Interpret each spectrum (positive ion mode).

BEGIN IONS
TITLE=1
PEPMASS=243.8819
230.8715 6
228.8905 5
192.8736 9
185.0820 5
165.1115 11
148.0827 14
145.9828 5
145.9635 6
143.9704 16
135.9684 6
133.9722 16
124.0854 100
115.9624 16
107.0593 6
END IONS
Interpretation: Formula: undetermined. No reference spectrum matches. Elutes at 11.0 min.

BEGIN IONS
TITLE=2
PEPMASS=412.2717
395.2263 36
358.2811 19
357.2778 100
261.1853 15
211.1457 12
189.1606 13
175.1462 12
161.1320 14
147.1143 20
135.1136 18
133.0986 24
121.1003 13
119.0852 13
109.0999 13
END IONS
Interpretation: By mass alone: 121.1003 C9H13+, 109.0999 C8H13+. Formula: undetermined. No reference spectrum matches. Elutes at 6.0 min.

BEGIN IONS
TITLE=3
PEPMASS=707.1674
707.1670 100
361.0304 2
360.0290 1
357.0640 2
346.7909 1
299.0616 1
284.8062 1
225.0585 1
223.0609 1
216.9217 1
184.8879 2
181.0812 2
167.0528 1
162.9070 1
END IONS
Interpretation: Reads as siloxane background ion. This scan alone may not settle the call. Elutes at 9.5 min.

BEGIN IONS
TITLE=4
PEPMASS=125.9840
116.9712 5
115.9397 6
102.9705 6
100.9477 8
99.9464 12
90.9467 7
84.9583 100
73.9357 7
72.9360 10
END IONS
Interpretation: Reads as inorganic or metal-containing ion. This scan alone may not settle the call. Elutes at 12.3 min.

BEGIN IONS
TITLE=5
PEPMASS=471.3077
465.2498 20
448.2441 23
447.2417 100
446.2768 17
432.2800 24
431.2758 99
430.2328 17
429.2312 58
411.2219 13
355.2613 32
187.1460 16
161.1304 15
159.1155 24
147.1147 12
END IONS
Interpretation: The ion is C29H43O5+. This scan alone may not settle the call. Some main peaks are unassigned, so the spectrum may be mixed. Elutes at 4.9 min.

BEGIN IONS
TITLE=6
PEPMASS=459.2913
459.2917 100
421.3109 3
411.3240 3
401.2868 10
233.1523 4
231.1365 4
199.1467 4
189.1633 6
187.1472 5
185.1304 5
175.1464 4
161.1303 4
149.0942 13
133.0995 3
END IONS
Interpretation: By mass alone: 161.1303 C12H17+, 133.0995 C10H13+. Formula: undetermined. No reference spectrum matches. Elutes at 6.6 min.

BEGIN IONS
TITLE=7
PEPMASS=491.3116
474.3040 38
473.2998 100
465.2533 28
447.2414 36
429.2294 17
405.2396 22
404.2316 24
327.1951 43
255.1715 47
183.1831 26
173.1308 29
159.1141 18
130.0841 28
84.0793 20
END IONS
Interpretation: Precursor loses H2O to 473.2998. By mass alone: 173.1308 C13H17+, 84.0793 C5H10N+. Formula: undetermined. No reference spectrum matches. Elutes at 4.9 min.

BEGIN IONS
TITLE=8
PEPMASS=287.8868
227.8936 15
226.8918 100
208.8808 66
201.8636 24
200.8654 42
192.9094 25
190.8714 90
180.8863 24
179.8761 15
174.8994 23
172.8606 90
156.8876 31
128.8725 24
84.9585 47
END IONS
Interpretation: Reads as inorganic or metal-containing ion. Elutes at 12.3 min.

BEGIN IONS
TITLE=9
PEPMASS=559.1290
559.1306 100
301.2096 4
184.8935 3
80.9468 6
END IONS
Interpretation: Reads as siloxane background ion. This scan alone may not settle the call. Elutes at 8.4 min.

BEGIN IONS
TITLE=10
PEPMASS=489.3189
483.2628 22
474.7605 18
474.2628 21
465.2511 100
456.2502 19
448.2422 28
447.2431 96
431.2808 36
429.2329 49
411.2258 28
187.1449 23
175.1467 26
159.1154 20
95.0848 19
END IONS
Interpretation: Best ion formula, uncertain: C29H45O6+. Some main peaks are unassigned, so the spectrum may be mixed. Elutes at 4.9 min.

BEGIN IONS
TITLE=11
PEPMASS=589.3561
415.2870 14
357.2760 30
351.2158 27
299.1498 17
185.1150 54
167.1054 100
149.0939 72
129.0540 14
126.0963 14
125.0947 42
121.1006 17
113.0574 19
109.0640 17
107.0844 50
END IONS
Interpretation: By mass alone: 129.0540 C6H9O3+, 121.1006 C9H13+, 109.0640 C7H9O+, 107.0844 C8H11+. Ranked ion formulas (unconfirmed): C31H49N4O7+ 0.12. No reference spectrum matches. Elutes at 5.9 min.

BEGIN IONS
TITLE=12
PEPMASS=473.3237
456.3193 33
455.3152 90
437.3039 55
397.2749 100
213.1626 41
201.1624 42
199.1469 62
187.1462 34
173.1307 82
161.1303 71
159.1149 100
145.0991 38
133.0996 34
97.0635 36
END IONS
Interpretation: The ion is C29H45O5+. Elutes at 5.0 min.
Peak assignments: 213.1626 C16H21+; 201.1624 C15H21+; 199.1469 C15H19+; 187.1462 C14H19+; 173.1307 C13H17+; 161.1303 C12H17+; 159.1149 C12H15+; 145.0991 C11H13+; 133.0996 C10H13+; 97.0635 C6H9O+

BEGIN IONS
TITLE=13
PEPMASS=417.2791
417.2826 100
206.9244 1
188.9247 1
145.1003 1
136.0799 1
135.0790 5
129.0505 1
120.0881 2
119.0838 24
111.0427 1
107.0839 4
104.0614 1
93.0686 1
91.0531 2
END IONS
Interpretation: By mass alone: 119.0838 C9H11+, 107.0839 C8H11+, 91.0531 C7H7+. Formula: undetermined. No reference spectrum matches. Elutes at 5.8 min.

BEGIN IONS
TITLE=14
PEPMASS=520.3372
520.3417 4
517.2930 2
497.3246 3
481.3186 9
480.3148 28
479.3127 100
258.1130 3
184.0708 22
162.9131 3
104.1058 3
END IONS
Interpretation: The ion is C26H51NO7P+. This scan alone may not settle the call. Elutes at 6.3 min.

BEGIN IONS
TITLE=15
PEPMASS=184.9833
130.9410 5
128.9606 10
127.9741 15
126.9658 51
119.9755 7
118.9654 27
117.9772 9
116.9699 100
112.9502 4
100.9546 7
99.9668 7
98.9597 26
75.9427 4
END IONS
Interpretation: Reads as inorganic or metal-containing ion. Elutes at 10.4 min.

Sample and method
Organism: Mus musculus
Instrument: maXis
Sample metadata: genotype: TH-Cre; material: feces; time: day 9 of C21; treatment: activating DREADD virus with C21
